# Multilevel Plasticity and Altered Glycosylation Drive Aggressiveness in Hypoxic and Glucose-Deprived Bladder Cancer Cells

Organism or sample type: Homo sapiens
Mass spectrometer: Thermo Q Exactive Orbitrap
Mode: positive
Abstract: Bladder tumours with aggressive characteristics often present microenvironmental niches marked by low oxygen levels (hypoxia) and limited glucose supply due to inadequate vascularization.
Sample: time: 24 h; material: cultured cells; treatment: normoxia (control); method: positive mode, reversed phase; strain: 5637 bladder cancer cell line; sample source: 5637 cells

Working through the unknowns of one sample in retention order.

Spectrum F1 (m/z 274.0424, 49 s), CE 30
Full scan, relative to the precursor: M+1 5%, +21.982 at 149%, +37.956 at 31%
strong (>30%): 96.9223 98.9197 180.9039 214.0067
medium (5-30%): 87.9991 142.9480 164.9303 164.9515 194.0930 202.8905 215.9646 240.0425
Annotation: Reads as inorganic or metal-containing ion.

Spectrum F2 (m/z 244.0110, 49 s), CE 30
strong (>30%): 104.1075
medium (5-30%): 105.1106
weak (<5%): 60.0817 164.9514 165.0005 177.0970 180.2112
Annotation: Best ion formula, uncertain: C5H13KNNaO4P+. This ion alone may not settle the call. Some main peaks are unassigned, so the spectrum may be mixed. The spectrum may be mixed.

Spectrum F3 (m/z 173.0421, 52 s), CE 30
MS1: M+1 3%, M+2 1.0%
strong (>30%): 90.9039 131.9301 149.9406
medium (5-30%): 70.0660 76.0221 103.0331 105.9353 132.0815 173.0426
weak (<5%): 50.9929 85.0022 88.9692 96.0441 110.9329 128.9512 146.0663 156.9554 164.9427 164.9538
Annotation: No confident formula. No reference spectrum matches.

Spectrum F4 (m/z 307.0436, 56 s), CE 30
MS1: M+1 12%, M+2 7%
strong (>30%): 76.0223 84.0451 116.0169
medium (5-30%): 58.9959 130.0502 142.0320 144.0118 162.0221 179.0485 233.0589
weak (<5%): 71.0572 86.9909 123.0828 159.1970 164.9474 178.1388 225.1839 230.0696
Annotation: Fragments with one fitting formula: 130.0502 C5H8NO3+, 84.0451 C4H6NO+. Possible markers: 84.0451 (glutamate or glutamine fragment). No confident formula. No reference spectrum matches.

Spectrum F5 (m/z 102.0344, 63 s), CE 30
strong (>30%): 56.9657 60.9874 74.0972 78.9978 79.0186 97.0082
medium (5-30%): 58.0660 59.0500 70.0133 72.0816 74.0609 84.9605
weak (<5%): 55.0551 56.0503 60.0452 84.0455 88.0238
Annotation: No confident formula. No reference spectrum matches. The spectrum may be mixed.

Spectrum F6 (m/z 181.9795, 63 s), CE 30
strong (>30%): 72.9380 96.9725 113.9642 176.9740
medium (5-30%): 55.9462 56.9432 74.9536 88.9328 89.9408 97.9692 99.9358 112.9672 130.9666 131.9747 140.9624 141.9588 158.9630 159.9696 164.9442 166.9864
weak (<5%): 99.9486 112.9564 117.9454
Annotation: Reads as inorganic or metal-containing ion. The spectrum may be mixed.

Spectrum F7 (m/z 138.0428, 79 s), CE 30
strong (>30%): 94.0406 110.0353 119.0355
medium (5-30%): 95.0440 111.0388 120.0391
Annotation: Fragments with one fitting formula: 110.0353 C4H4N3O+, 94.0406 C4H4N3+. No confident formula. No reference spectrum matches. The spectrum may be mixed.

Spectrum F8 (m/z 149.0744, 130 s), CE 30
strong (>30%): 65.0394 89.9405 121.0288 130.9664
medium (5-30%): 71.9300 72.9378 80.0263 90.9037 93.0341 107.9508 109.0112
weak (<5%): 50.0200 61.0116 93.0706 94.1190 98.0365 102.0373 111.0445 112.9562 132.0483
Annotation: Best ion formula, uncertain: C5H13N2OS+. The call may need more than this one scan. The spectrum may be mixed.

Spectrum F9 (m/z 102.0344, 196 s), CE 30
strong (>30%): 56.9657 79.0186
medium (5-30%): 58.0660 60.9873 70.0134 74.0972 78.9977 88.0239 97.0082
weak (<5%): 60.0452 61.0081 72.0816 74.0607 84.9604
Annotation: No confident formula. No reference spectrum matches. The spectrum may be mixed.

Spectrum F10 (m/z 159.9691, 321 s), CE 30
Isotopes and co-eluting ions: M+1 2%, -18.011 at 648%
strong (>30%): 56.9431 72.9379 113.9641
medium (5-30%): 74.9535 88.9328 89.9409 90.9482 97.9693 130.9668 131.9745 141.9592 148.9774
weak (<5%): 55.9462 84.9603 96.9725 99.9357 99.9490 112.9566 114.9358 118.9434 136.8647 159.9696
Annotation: Reads as inorganic or metal-containing ion.

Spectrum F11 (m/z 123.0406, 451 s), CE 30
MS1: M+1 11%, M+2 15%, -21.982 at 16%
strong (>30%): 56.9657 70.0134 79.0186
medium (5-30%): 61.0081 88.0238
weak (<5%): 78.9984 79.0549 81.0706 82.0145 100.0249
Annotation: Likely magnesium adduct ion: MgC4H7N2O+.

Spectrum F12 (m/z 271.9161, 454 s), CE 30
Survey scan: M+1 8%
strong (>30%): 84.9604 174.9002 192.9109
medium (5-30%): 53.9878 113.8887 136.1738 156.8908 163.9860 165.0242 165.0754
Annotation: Reads as inorganic or metal-containing ion.

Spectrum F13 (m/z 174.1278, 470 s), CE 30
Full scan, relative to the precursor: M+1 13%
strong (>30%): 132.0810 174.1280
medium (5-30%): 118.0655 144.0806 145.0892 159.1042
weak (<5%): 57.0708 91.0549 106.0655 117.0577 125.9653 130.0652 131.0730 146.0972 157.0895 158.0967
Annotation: [M+H]+ of C12H15N, probably 2,2,4-Trimethyl-1,2-dihydroquinoline, CC1=CC(C)(C)Nc2ccccc21. Class: Quinolines and derivatives.
Peaks:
106.0655: C7H8N+ (C5H8 lost)
118.0655: C8H8N+ (C4H8 lost)
132.0810: C9H10N+ (C3H6 lost)
144.0806: C10H10N+ (C2H6 lost)
145.0892: C10H11N+•
158.0967: C11H12N+ (CH4 lost)
159.1042: C11H13N+•
174.1280: C12H16N+ precursor
Chance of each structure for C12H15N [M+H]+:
0.88 2,2,4-Trimethyl-1,2-dihydroquinoline, CC1=CC(C)(C)Nc2ccccc21
0.12 something else

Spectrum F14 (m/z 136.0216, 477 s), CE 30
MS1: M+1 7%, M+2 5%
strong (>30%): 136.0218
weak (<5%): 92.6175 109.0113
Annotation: Best ion formula, uncertain: C7H6NS+. May be an in-source fragment.
Peaks:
109.0113: C6H5S+ (HCN lost)
136.0218: C7H6NS+ precursor

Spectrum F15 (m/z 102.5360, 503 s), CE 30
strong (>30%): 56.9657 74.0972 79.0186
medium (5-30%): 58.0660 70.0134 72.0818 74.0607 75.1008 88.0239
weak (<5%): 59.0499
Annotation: No confident formula. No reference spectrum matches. The spectrum may be mixed.

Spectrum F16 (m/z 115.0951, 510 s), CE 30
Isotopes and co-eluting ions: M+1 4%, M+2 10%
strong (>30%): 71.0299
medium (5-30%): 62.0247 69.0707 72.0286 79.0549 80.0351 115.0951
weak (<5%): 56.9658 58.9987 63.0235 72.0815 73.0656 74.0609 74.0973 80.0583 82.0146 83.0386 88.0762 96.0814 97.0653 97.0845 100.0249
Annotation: Best ion formula, uncertain: C6H12NO+. What was isolated is the M+1 isotope of that ion.

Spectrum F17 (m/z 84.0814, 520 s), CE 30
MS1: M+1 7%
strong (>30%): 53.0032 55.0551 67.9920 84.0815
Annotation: Best ion formula, uncertain: C5H10N+.

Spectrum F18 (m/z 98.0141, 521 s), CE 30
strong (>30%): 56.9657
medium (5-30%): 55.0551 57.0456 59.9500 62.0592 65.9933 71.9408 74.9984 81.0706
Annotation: Reads as inorganic or metal-containing ion. This scan alone may not settle the call. The spectrum may be mixed.

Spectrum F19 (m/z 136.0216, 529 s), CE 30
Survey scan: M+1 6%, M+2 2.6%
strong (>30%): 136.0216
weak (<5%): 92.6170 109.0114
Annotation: Ion formula C7H6NS+; adduct and structure open. May be an in-source fragment.
